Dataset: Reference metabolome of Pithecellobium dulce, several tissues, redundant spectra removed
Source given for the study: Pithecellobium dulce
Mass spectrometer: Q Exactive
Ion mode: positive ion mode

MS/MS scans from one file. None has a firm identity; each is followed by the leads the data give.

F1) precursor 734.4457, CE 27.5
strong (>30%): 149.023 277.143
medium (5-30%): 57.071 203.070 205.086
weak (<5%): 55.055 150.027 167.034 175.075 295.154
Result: Tentative formulas, best first: C40H64NO11+ (80% of fragment height). Assuming C40H64NO11+: fragment formulas: 277.143 C16H21O4+, 205.086 C12H13O3+, 203.070 C12H11O3+, 175.075 C11H11O2+, 149.023 C8H5O3+, 57.071 C4H9+, 55.055 C4H7+.

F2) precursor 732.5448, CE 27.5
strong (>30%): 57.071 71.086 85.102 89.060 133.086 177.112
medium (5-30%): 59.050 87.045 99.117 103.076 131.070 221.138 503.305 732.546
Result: C36H78NO13+; most likely C36H74O13 as [M+NH4]+. No structure assigned. Class: Organooxygen compounds.
Structure candidates for C36H74O13 [M+NH4]+, most likely first: CCCCCCCCCCCCOCCOCCOCCOCCOCCOCCOCCOCCOCCOCCOCCOCCO: 46% | other: 54%
Annotated peaks: m/z 57.071 C4H9+ | m/z 59.050 C3H7O+ | m/z 71.086 C5H11+ | m/z 85.102 C6H13+ | m/z 87.045 C4H7O2+ | m/z 89.060 C4H9O2+ | m/z 99.117 C7H15+ | m/z 103.076 C5H11O2+ | m/z 131.070 C6H11O3+ | m/z 133.086 C6H13O3+ | m/z 177.112 C8H17O4+ | m/z 221.138 C10H21O5+ | m/z 503.305 C22H47O12+ | m/z 732.546 C36H78NO13+ precursor

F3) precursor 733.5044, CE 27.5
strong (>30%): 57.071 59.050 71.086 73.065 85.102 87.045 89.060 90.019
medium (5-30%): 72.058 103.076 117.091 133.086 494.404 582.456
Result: Low-mass fragments fit 133.086 C6H13O3+, 117.091 C6H13O2+, 103.076 C5H11O2+, 89.060 C4H9O2+, 87.045 C4H7O2+, 85.102 C6H13+, 73.065 C4H9O+, 71.086 C5H11+. Often a marker: 133.086 (polyethylene glycol unit), 89.060 (polyethylene glycol unit); isomers are possible.

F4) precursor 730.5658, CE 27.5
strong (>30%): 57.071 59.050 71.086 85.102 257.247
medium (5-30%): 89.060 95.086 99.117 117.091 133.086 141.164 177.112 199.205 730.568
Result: C37H80NO12+; most likely C37H76O12 as [M+NH4]+. No structure assigned.
Structure candidates for C37H76O12 [M+NH4]+, most likely first: CCCCCCCCCCOCC(C)OCC(C)OCC(C)OCC(C)OCC(C)OCCOCCOCCOCCOCCOCCO (in silico): 21% | other: 79%
Annotated peaks: m/z 57.071 C4H9+ | m/z 59.050 C3H7O+ | m/z 71.086 C5H11+ | m/z 85.102 C6H13+ | m/z 89.060 C4H9O2+ | m/z 95.086 C7H11+ | m/z 99.117 C7H15+ | m/z 117.091 C6H13O2+ | m/z 133.086 C6H13O3+ | m/z 141.164 C10H21+ | m/z 177.112 C8H17O4+ | m/z 199.205 C13H27O+ | m/z 257.247 C16H33O2+ | m/z 730.568 C37H80NO12+ precursor

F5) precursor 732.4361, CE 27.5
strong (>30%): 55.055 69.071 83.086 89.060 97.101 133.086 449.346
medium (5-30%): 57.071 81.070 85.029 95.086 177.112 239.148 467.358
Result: Tentative formulas, best first: C33H66NO16+ (86% of fragment height). Low-mass fragments fit 133.086 C6H13O3+, 97.101 C7H13+, 95.086 C7H11+, 89.060 C4H9O2+, 85.029 C4H5O2+, 83.086 C6H11+, 81.070 C6H9+, 69.071 C5H9+. Often a marker: 133.086 (polyethylene glycol unit), 89.060 (polyethylene glycol unit); isomers are possible.

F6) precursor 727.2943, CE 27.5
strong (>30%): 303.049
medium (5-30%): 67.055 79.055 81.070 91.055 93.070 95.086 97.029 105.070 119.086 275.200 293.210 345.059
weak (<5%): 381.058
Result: Low-mass fragments fit 119.086 C9H11+, 105.070 C8H9+, 97.029 C5H5O2+, 95.086 C7H11+, 93.070 C7H9+, 91.055 C7H7+, 81.070 C6H9+, 79.055 C6H7+, 67.055 C5H7+.

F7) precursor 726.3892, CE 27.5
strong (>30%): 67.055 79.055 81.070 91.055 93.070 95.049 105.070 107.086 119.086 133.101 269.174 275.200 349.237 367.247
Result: Tentative formulas, best first: C33H60NO16+ (96% of fragment height). The first would be C33H56O16 as [M+NH4]+. Assuming C33H60NO16+: fragment formulas: 367.247 C21H35O5+, 349.237 C21H33O4+, 275.200 C18H27O2+, 269.174 C15H25O4+, 133.101 C10H13+, 119.086 C9H11+, 107.086 C8H11+, 105.070 C8H9+, 95.049 C6H7O+, 93.070 C7H9+, 91.055 C7H7+, 81.070 C6H9+, 79.055 C6H7+, 67.055 C5H7+.

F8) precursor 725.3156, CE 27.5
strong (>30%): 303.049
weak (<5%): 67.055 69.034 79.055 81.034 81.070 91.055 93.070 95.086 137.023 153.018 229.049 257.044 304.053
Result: [M+H]+ of C39H48O13; probably CCC=CCC=CCC=CCCCCCCCC(=O)OCC1OC(Oc2c(-c3ccc(O)c(O)c3)oc3cc(O)cc(O)c3c2=O)C(O)C(O)C1O or a near isomer.
Structure candidates for C39H48O13 [M+H]+, most likely first: CCC=CCC=CCC=CCCCCCCCC(=O)OCC1OC(Oc2c(-c3ccc(O)c(O)c3)oc3cc(O)cc(O)c3c2=O)C(O)C(O)C1O: 74% | other: 26%
Annotated peaks: m/z 67.055 C5H7+ | m/z 81.034 C5H5O+ | m/z 81.070 C6H9+ | m/z 93.070 C7H9+ | m/z 229.049 C13H9O4+ | m/z 303.049 C15H11O7+

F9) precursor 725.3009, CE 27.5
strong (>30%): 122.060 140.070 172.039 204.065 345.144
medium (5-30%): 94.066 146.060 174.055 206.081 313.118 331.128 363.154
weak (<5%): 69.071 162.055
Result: Best ion formula, uncertain: C36H45N4O12+.
Annotated peaks: m/z 69.071 C5H9+ | m/z 94.066 C6H8N+ | m/z 122.060 C7H8NO+ | m/z 140.070 C7H10NO2+ | m/z 146.060 C9H8NO+ | m/z 162.055 C9H8NO2+ | m/z 172.039 C10H6NO2+ | m/z 174.055 C10H8NO2+ | m/z 204.065 C11H10NO3+ | m/z 206.081 C11H12NO3+ | m/z 313.118 C17H17N2O4+ | m/z 331.128 C17H19N2O5+ | m/z 345.144 C18H21N2O5+

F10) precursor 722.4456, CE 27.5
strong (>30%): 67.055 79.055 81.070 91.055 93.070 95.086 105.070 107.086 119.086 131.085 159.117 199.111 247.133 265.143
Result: Best ion formula, uncertain: C39H64NO11+.
Annotated peaks: m/z 67.055 C5H7+ | m/z 79.055 C6H7+ | m/z 81.070 C6H9+ | m/z 91.055 C7H7+ | m/z 93.070 C7H9+ | m/z 95.086 C7H11+ | m/z 105.070 C8H9+ | m/z 107.086 C8H11+ | m/z 119.086 C9H11+ | m/z 131.085 C10H11+ | m/z 159.117 C12H15+ | m/z 199.111 C14H15O+ | m/z 247.133 C15H19O3+ | m/z 265.143 C15H21O4+

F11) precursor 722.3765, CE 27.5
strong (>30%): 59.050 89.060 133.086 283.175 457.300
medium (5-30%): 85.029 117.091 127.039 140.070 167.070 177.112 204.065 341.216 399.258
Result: Low-mass fragments fit 133.086 C6H13O3+, 127.039 C6H7O3+, 117.091 C6H13O2+, 89.060 C4H9O2+, 85.029 C4H5O2+. Often a marker: 133.086 (polyethylene glycol unit), 89.060 (polyethylene glycol unit); isomers are possible.

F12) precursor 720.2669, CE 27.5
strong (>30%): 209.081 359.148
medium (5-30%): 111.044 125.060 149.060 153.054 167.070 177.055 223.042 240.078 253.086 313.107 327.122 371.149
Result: Tentative formulas, best first: C31H46NO18+ (100% of fragment height). Low-mass fragments fit 153.054 C8H9O3+, 125.060 C7H9O2+, 111.044 C6H7O2+.

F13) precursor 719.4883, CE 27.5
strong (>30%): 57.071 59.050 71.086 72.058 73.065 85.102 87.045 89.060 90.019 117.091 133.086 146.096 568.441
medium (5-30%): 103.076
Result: Low-mass fragments fit 146.096 C10H12N+, 133.086 C6H13O3+, 117.091 C6H13O2+, 103.076 C5H11O2+, 89.060 C4H9O2+, 87.045 C4H7O2+, 85.102 C6H13+, 73.065 C4H9O+, 71.086 C5H11+. Often a marker: 133.086 (polyethylene glycol unit), 89.060 (polyethylene glycol unit); isomers are possible.

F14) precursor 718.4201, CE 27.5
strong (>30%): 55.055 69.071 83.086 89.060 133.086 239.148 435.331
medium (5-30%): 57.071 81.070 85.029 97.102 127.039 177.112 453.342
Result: Tentative formulas, best first: C32H64NO16+ (80% of fragment height). Low-mass fragments fit 133.086 C6H13O3+, 127.039 C6H7O3+, 97.102 C7H13+, 89.060 C4H9O2+, 85.029 C4H5O2+, 83.086 C6H11+, 81.070 C6H9+, 69.071 C5H9+. Often a marker: 133.086 (polyethylene glycol unit), 89.060 (polyethylene glycol unit); isomers are possible.

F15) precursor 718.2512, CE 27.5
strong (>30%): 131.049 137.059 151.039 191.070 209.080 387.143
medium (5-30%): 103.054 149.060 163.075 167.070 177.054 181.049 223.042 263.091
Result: Tentative formulas, best first: C29H45NNaO18+ (97% of fragment height). Low-mass fragments fit 103.054 C8H7+.

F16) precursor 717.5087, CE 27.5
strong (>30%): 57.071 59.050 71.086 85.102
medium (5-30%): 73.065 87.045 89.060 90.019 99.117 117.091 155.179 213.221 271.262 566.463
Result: Low-mass fragments fit 117.091 C6H13O2+, 99.117 C7H15+, 89.060 C4H9O2+, 87.045 C4H7O2+, 85.102 C6H13+, 73.065 C4H9O+, 71.086 C5H11+.

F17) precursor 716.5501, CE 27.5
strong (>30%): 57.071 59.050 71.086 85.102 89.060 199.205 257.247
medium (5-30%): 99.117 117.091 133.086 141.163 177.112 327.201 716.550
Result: C36H78NO12+; most likely C36H74O12 as [M+NH4]+. No structure assigned. Class: Organooxygen compounds.
Structure candidates for C36H74O12 [M+NH4]+, most likely first: CCCCCCCCCCOCC(C)OCC(C)OCC(C)OCC(C)OCCOCCOCCOCCOCCOCCOCCO (in silico): 16% | other: 84%
Annotated peaks: m/z 57.071 C4H9+ | m/z 59.050 C3H7O+ | m/z 71.086 C5H11+ | m/z 85.102 C6H13+ | m/z 89.060 C4H9O2+ | m/z 99.117 C7H15+ | m/z 117.091 C6H13O2+ | m/z 133.086 C6H13O3+ | m/z 141.163 C10H21+ | m/z 177.112 C8H17O4+ | m/z 199.205 C13H27O+ | m/z 257.247 C16H33O2+ | m/z 327.201 C14H31O8+ | m/z 716.550 C36H78NO12+ precursor

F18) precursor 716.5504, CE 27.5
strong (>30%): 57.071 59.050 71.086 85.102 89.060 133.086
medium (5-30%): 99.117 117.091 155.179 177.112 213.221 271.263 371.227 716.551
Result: C36H78NO12+; most likely C36H74O12 as [M+NH4]+. No structure assigned. Class: Organooxygen compounds.
Structure candidates for C36H74O12 [M+NH4]+, most likely first: CCCCCCCCCCOCC(C)OCC(C)OCC(C)OCC(C)OCCOCCOCCOCCOCCOCCOCCO (in silico): 16% | other: 84%
Annotated peaks: m/z 57.071 C4H9+ | m/z 59.050 C3H7O+ | m/z 71.086 C5H11+ | m/z 85.102 C6H13+ | m/z 89.060 C4H9O2+ | m/z 99.117 C7H15+ | m/z 117.091 C6H13O2+ | m/z 133.086 C6H13O3+ | m/z 155.179 C11H23+ | m/z 177.112 C8H17O4+ | m/z 213.221 C14H29O+ | m/z 271.263 C17H35O2+ | m/z 371.227 C16H35O9+ | m/z 716.551 C36H78NO12+ precursor

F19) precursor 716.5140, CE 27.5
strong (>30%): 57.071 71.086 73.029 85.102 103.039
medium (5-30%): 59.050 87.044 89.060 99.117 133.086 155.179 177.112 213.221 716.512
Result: Tentatively CCCCCCCCCCCCCOCCOCCOCCOCCOCCOCCOCCOCCOCCOCCOCC(=O)O or a related isomer (C35H70O13, [M+NH4]+).
Structure candidates for C35H70O13 [M+NH4]+, most likely first: CCCCCCCCCCCCCOCCOCCOCCOCCOCCOCCOCCOCCOCCOCCOCC(=O)O: 54% | other: 46%
Annotated peaks: m/z 57.071 C4H9+ | m/z 59.050 C3H7O+ | m/z 71.086 C5H11+ | m/z 73.029 C3H5O2+ | m/z 85.102 C6H13+ | m/z 87.044 C4H7O2+ | m/z 89.060 C4H9O2+ | m/z 99.117 C7H15+ | m/z 103.039 C4H7O3+ | m/z 133.086 C6H13O3+ | m/z 155.179 C11H23+ | m/z 177.112 C8H17O4+ | m/z 213.221 C14H29O+ | m/z 716.512 C35H74NO13+ precursor

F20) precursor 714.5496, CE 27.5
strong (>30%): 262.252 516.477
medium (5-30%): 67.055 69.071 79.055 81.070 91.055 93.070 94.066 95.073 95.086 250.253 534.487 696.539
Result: Tentatively the lipid HexCer 34:2;O3 (C40H75NO9, [M+H]+).
Annotated peaks: m/z 67.055 C5H7+ | m/z 69.071 C5H9+ | m/z 79.055 C6H7+ | m/z 81.070 C6H9+ | m/z 91.055 C7H7+ | m/z 93.070 C7H9+ | m/z 94.066 C6H8N+ | m/z 95.086 C7H11+ | m/z 250.253 C17H32N+ | m/z 262.252 C18H32N+ | m/z 516.477 C34H62NO2+ | m/z 534.487 C34H64NO3+ | m/z 696.539 C40H74NO8+ (loss of H2O)

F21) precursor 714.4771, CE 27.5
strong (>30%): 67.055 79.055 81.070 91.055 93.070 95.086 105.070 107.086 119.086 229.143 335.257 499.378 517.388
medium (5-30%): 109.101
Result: Tentative formulas, best first: C38H68NO11+ (84% of fragment height). Assuming C38H68NO11+: main product ions: 517.388 C32H53O5+, 335.257 C21H35O3+, 229.143 C12H21O4+, 119.086 C9H11+, 109.101 C8H13+, 107.086 C8H11+, 105.070 C8H9+, 95.086 C7H11+, 93.070 C7H9+, 91.055 C7H7+, 81.070 C6H9+, 79.055 C6H7+, 67.055 C5H7+.

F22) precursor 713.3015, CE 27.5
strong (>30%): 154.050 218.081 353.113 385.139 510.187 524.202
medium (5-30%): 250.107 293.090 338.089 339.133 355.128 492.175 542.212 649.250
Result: Low-mass fragments fit 154.050 C7H8NO3+.

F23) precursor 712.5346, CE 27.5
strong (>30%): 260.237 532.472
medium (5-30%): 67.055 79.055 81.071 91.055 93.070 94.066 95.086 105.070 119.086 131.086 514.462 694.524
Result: Tentatively the lipid HexCer 34:3;O3 (C40H73NO9, [M+H]+).
Annotated peaks: m/z 67.055 C5H7+ | m/z 79.055 C6H7+ | m/z 81.071 C6H9+ | m/z 91.055 C7H7+ | m/z 93.070 C7H9+ | m/z 94.066 C6H8N+ | m/z 95.086 C7H11+ | m/z 105.070 C8H9+ | m/z 119.086 C9H11+ | m/z 131.086 C10H11+ | m/z 260.237 C18H30N+ | m/z 514.462 C34H60NO2+ | m/z 532.472 C34H62NO3+ | m/z 694.524 C40H72NO8+ (loss of H2O)

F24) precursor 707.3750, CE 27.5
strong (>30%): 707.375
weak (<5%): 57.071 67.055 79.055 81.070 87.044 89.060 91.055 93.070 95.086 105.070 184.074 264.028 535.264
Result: Low-mass fragments fit 105.070 C8H9+, 95.086 C7H11+, 93.070 C7H9+, 91.055 C7H7+, 89.060 C4H9O2+, 87.044 C4H7O2+, 81.070 C6H9+, 79.055 C6H7+. Often a marker: 91.055 (benzyl or tropylium), 89.060 (polyethylene glycol unit); isomers are possible.

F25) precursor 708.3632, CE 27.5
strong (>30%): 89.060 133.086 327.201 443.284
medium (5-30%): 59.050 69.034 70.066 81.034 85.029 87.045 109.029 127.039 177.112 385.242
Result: Tentative formulas, best first: C29H58NO18+ (89% of fragment height). Assuming C29H58NO18+: assigned ions: 443.284 C20H43O10+, 385.242 C17H37O9+, 327.201 C14H31O8+, 177.112 C8H17O4+, 133.086 C6H13O3+, 127.039 C6H7O3+, 109.029 C6H5O2+, 89.060 C4H9O2+, 87.045 C4H7O2+, 85.029 C4H5O2+, 81.034 C5H5O+, 69.034 C4H5O+, 59.050 C3H7O+.

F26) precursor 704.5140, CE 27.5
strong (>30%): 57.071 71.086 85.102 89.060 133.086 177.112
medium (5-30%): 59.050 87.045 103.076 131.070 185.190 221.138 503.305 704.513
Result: Tentatively CCCCCCCCCCOCCOCCOCCOCCOCCOCCOCCOCCOCCOCCOCCOCCO or a related isomer (C34H70O13, [M+NH4]+).
Structure candidates for C34H70O13 [M+NH4]+, most likely first: CCCCCCCCCCOCCOCCOCCOCCOCCOCCOCCOCCOCCOCCOCCOCCO: 55% | other: 45%
Annotated peaks: m/z 57.071 C4H9+ | m/z 59.050 C3H7O+ | m/z 71.086 C5H11+ | m/z 85.102 C6H13+ | m/z 87.045 C4H7O2+ | m/z 89.060 C4H9O2+ | m/z 103.076 C5H11O2+ | m/z 131.070 C6H11O3+ | m/z 133.086 C6H13O3+ | m/z 177.112 C8H17O4+ | m/z 185.190 C12H25O+ | m/z 221.138 C10H21O5+ | m/z 503.305 C22H47O12+ | m/z 704.513 C34H74NO13+ precursor

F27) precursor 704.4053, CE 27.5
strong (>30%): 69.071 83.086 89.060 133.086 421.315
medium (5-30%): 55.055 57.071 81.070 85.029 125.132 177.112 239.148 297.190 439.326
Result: Tentative formulas, best first: C31H62NO16+ (92% of fragment height). The first would be C31H58O16 as [M+NH4]+. Assuming C31H62NO16+: assigned ions: 439.326 C22H47O8+, 421.315 C22H45O7+, 297.190 C13H29O7+, 239.148 C10H23O6+, 177.112 C8H17O4+, 133.086 C6H13O3+, 125.132 C9H17+, 89.060 C4H9O2+, 85.029 C4H5O2+, 83.086 C6H11+, 81.070 C6H9+, 69.071 C5H9+, 57.071 C4H9+, 55.055 C4H7+.

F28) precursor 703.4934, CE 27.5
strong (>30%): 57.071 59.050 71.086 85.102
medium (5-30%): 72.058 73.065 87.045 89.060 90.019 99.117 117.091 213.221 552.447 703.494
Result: Low-mass fragments fit 117.091 C6H13O2+, 99.117 C7H15+, 89.060 C4H9O2+, 87.045 C4H7O2+, 85.102 C6H13+, 73.065 C4H9O+, 71.086 C5H11+. Often a marker: 89.060 (polyethylene glycol unit); isomers are possible.

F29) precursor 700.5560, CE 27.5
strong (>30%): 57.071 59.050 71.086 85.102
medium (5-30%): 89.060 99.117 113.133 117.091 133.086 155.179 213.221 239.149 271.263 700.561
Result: C36H78NO11+; most likely C36H74O11 as [M+NH4]+. No structure assigned.
Structure candidates for C36H74O11 [M+NH4]+, most likely first: CCCCCCCCCCCCOCC(C)OCC(C)OCC(C)OCC(C)OCCOCCOCCOCCOCCOCCO: 30% | other: 70%
Annotated peaks: m/z 57.071 C4H9+ | m/z 59.050 C3H7O+ | m/z 71.086 C5H11+ | m/z 85.102 C6H13+ | m/z 89.060 C4H9O2+ | m/z 99.117 C7H15+ | m/z 113.133 C8H17+ | m/z 117.091 C6H13O2+ | m/z 133.086 C6H13O3+ | m/z 155.179 C11H23+ | m/z 213.221 C14H29O+ | m/z 239.149 C10H23O6+ | m/z 271.263 C17H35O2+ | m/z 700.561 C36H78NO11+ precursor
